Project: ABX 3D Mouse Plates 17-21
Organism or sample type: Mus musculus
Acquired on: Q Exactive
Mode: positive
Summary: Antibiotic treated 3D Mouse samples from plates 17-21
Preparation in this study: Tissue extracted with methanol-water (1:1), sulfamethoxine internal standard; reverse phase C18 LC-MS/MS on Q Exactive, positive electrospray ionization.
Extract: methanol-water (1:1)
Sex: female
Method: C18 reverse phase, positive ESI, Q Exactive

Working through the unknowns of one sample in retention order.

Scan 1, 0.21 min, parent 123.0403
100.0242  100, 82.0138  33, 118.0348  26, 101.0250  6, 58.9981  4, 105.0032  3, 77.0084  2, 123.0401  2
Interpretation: Probably not a sample metabolite as such: magnesium adduct ion, MgC4H7N2O+.

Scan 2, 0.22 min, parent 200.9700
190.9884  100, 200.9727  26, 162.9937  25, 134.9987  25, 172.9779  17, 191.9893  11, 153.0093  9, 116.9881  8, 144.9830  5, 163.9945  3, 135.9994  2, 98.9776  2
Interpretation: Likely inorganic or metal-containing ion. This scan alone may not settle the call.

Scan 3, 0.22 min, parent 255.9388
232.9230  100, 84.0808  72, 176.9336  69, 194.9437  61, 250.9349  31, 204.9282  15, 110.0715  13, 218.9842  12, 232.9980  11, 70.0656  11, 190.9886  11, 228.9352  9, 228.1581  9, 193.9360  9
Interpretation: Likely inorganic or metal-containing ion.

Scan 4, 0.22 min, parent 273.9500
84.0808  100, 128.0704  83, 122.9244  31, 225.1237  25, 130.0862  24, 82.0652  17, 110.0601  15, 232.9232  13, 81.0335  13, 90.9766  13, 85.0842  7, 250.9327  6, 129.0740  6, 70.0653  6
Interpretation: Likely inorganic or metal-containing ion. This scan alone may not settle the call.

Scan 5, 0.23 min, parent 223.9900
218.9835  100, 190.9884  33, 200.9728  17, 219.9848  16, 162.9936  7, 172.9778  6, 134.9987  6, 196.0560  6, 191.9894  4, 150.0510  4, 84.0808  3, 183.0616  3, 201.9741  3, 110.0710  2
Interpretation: Likely metal adduct ion.

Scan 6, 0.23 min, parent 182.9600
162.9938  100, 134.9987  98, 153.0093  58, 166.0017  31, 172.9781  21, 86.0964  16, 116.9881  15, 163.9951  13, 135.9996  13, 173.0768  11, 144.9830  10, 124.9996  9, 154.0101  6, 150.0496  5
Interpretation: Probably not a sample metabolite as such: calcium adduct ion, CaC6H2NO2Na+.

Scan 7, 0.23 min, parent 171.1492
100.0756  100 C5H10NO+ (C4H9N lost), 171.1490  53 C9H19N2O+ precursor, 124.0869  11, 148.0262  10, 147.0249  9, 149.0224  8, 109.0760  7 C6H9N2+ (C3H10O lost), 119.0301  7, 120.0313  6, 110.0713  6, 96.0680  5, 137.0406  5, 130.0166  4, 121.0271  4
Interpretation: The ion is C9H19N2O+. This scan alone may not settle the call.

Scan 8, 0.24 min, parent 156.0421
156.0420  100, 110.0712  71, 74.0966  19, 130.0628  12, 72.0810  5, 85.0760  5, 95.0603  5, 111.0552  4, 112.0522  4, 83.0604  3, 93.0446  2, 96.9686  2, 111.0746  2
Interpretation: Likely inorganic or metal-containing ion. This scan alone may not settle the call.
